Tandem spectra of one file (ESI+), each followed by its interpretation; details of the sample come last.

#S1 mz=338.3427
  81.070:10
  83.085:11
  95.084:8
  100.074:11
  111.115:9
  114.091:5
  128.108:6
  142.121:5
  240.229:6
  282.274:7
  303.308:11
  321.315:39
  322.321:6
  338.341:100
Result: The ion is C22H44NO+. A better scan would help confirm this. Elutes at 7.4 min.

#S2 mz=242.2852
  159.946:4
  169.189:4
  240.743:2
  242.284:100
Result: Tentative composition C16H36N+. Elutes at 6.7 min.

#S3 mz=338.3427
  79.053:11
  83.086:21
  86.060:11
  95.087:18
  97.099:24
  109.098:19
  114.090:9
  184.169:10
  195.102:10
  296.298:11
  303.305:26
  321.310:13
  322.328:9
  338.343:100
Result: C22H44NO+; most likely C22H43NO as [M+H]+. No structure assigned. Elutes at 6.8 min.

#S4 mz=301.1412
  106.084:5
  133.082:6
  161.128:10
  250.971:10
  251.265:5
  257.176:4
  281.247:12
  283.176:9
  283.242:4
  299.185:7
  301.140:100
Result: Tentative composition C16H22NaO4+. A better scan would help confirm this. Elutes at 4.8 min.

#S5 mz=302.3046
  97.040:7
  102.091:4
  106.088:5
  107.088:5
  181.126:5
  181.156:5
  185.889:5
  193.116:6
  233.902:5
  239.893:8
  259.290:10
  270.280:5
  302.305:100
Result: Tentative composition C18H40NO2+. Elutes at 4.7 min.

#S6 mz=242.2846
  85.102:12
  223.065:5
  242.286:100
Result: The ion is C16H36N+. Likely class: Organonitrogen compounds. A better scan would help confirm this. Elutes at 6.6 min.
Peak formulas, by exact mass: 242.286 = precursor | 85.102 = C6H13+ (C10H23N lost)

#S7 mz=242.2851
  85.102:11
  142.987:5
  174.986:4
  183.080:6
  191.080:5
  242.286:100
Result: The ion is C16H36N+. Elutes at 6.9 min.

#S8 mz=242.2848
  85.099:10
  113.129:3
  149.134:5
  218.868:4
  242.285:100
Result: Tentative composition C16H36N+. A better scan would help confirm this. Elutes at 5.1 min.

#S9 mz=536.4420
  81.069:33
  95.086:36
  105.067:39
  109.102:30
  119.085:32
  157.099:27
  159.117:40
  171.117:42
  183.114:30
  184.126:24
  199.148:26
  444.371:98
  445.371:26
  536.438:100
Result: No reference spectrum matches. Formula: undetermined. Elutes at 7.4 min.

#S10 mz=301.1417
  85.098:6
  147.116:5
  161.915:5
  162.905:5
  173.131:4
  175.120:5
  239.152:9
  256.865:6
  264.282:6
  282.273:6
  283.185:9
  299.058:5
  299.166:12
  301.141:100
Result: Tentative composition C16H22NaO4+. A better scan would help confirm this. Elutes at 4.8 min.

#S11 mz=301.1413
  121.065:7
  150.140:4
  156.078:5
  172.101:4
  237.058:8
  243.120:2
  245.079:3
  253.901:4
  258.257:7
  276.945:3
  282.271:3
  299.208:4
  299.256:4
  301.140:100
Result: Tentative composition C16H22NaO4+. A better scan would help confirm this. Elutes at 4.8 min.

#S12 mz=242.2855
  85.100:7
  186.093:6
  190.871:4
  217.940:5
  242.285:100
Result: Tentative composition C16H36N+. A better scan would help confirm this. Elutes at 4.3 min.

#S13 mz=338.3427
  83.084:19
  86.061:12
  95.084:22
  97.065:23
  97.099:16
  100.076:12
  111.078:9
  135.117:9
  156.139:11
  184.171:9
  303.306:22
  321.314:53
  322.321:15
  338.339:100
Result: Tentatively the lipid FA 22:1 amide (C22H43NO, [M+H]+). Elutes at 7.5 min.
Peak formulas, by exact mass: 338.339 = precursor | 321.314 = C22H41O+ (NH3 lost) | 303.306 = C22H39+ (H2O + NH3 lost) | 184.171 = C11H22NO+ (C11H22 lost) | 156.139 = C9H18NO+ (C13H26 lost) | 135.117 = C10H15+ | 100.076 = C5H10NO+ | 97.065 = C6H9O+ | 86.061 = C4H8NO+ | 83.084 = C6H11+

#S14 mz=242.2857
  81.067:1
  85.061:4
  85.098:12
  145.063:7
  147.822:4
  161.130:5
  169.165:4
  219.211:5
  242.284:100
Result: The ion is C16H36N+. A better scan would help confirm this. Elutes at 4.5 min.

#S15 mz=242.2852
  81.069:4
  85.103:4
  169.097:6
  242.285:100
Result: Tentative composition C16H36N+. A better scan would help confirm this. Elutes at 5.0 min.

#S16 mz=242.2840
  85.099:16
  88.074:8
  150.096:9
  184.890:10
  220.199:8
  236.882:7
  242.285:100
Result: Tentative composition C16H36N+. Elutes at 5.6 min.

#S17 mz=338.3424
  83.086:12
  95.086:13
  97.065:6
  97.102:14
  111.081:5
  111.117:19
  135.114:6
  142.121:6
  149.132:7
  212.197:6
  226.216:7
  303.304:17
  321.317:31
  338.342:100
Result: The ion is C22H44NO+. Likely class: Fatty Acyls. Elutes at 7.4 min.
Peak formulas, by exact mass: 338.342 = precursor | 303.304 = C22H39+ (H2O + NH3 lost) | 226.216 = C14H28NO+ (C8H16 lost) | 149.132 = C11H17+ (C11H27NO lost) | 111.117 = C8H15+ | 111.081 = C7H11O+ | 97.102 = C7H13+ | 97.065 = C6H9O+ | 95.086 = C7H11+ | 83.086 = C6H11+

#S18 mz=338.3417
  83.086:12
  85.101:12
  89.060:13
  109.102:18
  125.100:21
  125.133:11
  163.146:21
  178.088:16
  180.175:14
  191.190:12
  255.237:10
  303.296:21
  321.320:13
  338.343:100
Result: The ion is C22H44NO+. A better scan would help confirm this. Elutes at 7.4 min.

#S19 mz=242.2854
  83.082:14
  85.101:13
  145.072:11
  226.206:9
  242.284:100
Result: Tentative composition C16H36N+. Elutes at 5.8 min.

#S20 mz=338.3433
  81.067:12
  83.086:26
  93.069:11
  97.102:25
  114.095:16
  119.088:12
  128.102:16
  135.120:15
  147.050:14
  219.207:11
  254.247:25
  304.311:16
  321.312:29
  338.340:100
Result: The ion is C22H44NO+. A better scan would help confirm this. Elutes at 6.8 min.

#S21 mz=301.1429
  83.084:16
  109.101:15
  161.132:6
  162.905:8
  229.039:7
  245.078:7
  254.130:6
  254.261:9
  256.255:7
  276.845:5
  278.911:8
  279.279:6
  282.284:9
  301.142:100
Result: Tentative composition C16H22NaO4+. A better scan would help confirm this. Elutes at 4.9 min.

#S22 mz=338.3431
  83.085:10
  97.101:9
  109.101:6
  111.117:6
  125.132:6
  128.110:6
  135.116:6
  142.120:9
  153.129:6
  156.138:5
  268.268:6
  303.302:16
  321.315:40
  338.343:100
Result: C22H44NO+; most likely C22H43NO as [M+H]+. No structure assigned. Elutes at 7.4 min.
Peak formulas, by exact mass: 338.343 = precursor | 321.315 = C22H41O+ (NH3 lost) | 156.138 = C9H18NO+ (C13H26 lost) | 125.132 = C9H17+ | 111.117 = C8H15+ | 109.101 = C8H13+ | 97.101 = C7H13+ | 83.085 = C6H11+

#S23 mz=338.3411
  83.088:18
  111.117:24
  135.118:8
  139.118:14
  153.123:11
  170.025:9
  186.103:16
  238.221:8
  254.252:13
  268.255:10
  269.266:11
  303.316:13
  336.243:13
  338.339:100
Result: Tentative composition C22H44NO+. Elutes at 7.3 min.

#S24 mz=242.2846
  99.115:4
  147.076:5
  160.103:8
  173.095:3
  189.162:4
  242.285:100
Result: The ion is C16H36N+. Elutes at 6.9 min.

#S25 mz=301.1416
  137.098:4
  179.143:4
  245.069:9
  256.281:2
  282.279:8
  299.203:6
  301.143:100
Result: Tentative composition C16H22NaO4+. A better scan would help confirm this. Elutes at 4.8 min.

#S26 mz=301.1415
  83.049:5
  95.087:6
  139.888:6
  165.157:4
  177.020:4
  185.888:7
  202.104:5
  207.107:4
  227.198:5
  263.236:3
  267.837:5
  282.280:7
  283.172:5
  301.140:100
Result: Tentative composition C16H22NaO4+. A better scan would help confirm this. Elutes at 4.9 min.

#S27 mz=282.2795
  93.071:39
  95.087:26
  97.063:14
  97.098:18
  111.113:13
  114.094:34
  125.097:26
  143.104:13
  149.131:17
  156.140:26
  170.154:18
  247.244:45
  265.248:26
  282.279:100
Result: The ion is C18H36NO+. A better scan would help confirm this. Elutes at 5.9 min.

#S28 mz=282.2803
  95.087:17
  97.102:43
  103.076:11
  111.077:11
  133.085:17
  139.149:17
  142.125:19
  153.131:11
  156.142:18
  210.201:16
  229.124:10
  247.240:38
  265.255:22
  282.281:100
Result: The ion is C18H36NO+. Elutes at 6.0 min.

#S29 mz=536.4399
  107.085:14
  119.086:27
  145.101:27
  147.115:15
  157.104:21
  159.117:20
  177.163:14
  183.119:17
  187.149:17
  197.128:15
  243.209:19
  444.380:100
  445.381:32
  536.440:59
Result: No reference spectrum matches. Formula: undetermined. Elutes at 7.5 min.

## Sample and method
Mass spectrometer: maXis
Run type: blank
Method: RP C18 LC-MS/MS positive, maXis qTOF
Data set: AMG 500 antibiotics 09222016
